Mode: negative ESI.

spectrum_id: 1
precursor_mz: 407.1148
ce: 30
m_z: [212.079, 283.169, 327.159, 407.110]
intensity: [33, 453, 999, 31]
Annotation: Ion C20H23O7S-, likely [M-H]- of C20H24O7S; structure open. Elutes at 0.4 min.
Peak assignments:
- 327.159: C20H23O4- loss of SO3
- 283.169: C19H23O2-

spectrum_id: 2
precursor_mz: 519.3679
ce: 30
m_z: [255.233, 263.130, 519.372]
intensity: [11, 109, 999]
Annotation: Composition C31H51O6-; not identified further. This scan alone may not settle the call. Elutes at 0.4 min.
Peak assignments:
- 519.372: C31H51O6- (precursor)
- 263.130: C15H19O4-
- 255.233: C16H31O2-

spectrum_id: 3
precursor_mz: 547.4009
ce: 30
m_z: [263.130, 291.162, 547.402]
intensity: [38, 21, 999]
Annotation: Tentative composition C33H55O6-. This scan alone may not settle the call. Elutes at 0.4 min.
Peak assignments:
- 547.402: C33H55O6- (precursor)
- 291.162: C17H23O4-
- 263.130: C15H19O4-

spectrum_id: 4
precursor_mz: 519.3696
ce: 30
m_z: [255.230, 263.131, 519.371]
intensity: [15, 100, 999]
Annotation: Composition C31H51O6-; not identified further. This scan alone may not settle the call. Elutes at 0.4 min.
Peak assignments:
- 519.371: C31H51O6- (precursor)
- 263.131: C15H19O4-
- 255.230: C16H31O2-

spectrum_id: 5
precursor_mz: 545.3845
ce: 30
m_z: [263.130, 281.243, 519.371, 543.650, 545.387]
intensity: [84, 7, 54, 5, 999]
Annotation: Tentative composition C33H53O6-. This scan alone may not settle the call. Elutes at 0.4 min.
Peak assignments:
- 545.387: C33H53O6- (precursor)
- 519.371: C31H51O6- loss of C2H2
- 263.130: C15H19O4-

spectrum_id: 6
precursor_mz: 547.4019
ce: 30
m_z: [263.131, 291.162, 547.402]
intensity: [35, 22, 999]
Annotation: Tentative composition C33H55O6-. This scan alone may not settle the call. Elutes at 0.4 min.
Peak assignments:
- 547.402: C33H55O6- (precursor)
- 291.162: C17H23O4-
- 263.131: C15H19O4-

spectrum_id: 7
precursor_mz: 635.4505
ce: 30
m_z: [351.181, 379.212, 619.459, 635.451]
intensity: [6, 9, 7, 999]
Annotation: Tentative composition C37H63O8-. This scan alone may not settle the call. Elutes at 0.4 min.
Peak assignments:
- 635.451: C37H63O8- (precursor)
- 379.212: C21H31O6-
- 351.181: C19H27O6-
Candidates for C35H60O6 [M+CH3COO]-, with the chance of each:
- Daucosterol, CCC(CCC(C)C1CCC2C3CC=C4CC(OC5OC(CO)C(O)C(O)C5O)CCC4(C)C3CCC12C)C(C)C 25%
- something else 75%

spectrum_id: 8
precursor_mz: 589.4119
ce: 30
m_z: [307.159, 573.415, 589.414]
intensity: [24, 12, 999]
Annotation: Tentative composition C35H57O7-. This scan alone may not settle the call. Elutes at 0.4 min.

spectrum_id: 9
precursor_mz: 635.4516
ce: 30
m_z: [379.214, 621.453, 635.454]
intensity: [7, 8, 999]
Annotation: Tentative composition C37H63O8-. This scan alone may not settle the call. Elutes at 0.4 min.

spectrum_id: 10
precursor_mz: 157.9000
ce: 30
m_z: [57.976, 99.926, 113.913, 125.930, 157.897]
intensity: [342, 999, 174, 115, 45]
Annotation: Likely inorganic or metal-containing ion. Elutes at 0.4 min.

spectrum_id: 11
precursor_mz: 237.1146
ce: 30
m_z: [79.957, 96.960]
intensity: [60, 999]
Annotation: Ion C10H21O4S-, likely [M-H]- of C10H22O4S; structure open. Likely class: Organic sulfuric acids and derivatives. Elutes at 0.4 min.
Peak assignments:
- 96.960: HO4S-
Candidates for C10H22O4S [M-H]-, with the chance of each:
- decyl hydrogen sulfate, CCCCCCCCCCOS(=O)(=O)O 15%
- 3-ethyloctyl hydrogen sulfate, CCCCCC(CC)CCOS(=O)(=O)O 5%
- decan-2-yl hydrogen sulfate, CCCCCCCCC(C)OS(=O)(=O)O 5%
- something else 75%

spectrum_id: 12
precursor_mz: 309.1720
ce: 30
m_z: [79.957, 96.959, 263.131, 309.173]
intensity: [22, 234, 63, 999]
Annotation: [M-H]- of C14H30O5S; probably C12-ae1s (tentative), CCCCCCCCCCCCOCCOS(=O)(=O)O or a near isomer. Likely class: Organic sulfuric acids and derivatives. Elutes at 0.4 min.
Peak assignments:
- 309.173: C14H29O5S- (precursor)
- 263.131: C12H23O4S- loss of C2H6O
- 96.959: HO4S-
Candidates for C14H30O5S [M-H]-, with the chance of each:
- C12-ae1s (tentative), CCCCCCCCCCCCOCCOS(=O)(=O)O 80%
- something else 20%

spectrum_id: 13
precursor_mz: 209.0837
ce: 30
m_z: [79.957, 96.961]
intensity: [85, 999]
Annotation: Likely inorganic or metal-containing ion. Elutes at 0.4 min.

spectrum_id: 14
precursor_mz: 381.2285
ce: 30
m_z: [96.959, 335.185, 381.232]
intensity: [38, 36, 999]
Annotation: Ion C18H37O6S-, likely [M+CH3COO]- of C16H34O4S; structure open. This ion alone may not settle the call. Elutes at 0.4 min.
Peak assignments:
- 381.232: C18H37O6S- (precursor)
- 96.959: HO4S-

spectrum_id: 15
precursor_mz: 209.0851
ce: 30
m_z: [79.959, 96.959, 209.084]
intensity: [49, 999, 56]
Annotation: Ion C8H17O4S-, likely [M-H]- of C8H18O4S; structure open. Likely class: Organic sulfuric acids and derivatives. Elutes at 0.4 min.
Peak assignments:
- 209.084: C8H17O4S- (precursor)
- 96.959: HO4S-

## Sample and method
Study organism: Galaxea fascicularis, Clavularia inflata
Mass spectrometer: ABI Sciex 6600 TripleTOF
Study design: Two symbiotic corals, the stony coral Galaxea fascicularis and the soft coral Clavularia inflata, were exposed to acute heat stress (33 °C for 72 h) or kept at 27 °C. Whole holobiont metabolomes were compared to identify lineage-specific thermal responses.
Sample metadata: material: whole coral holobiont; method: HILIC, negative mode; treatment: control (27 °C); time: 72 h
Title: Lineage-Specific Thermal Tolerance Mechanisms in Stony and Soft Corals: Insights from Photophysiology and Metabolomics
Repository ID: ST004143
